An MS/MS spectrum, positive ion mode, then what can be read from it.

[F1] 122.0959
strong (>30%): 105.0685 [C8H9+]
medium (5-30%): 103.0527 122.0936 106.0717 110.0167 79.0537 [C6H7+]
-> Ion formula C8H12N+; adduct and structure open. Likely class: Benzene and substituted derivatives. A better scan would help confirm this. Estimated probability 0.95. Observed at 321 s.

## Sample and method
Mass spectrometer: maXis
Sample: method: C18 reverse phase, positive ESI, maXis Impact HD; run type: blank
Title: HMP cultures full set
Keywords: bacteria, cultures, gut
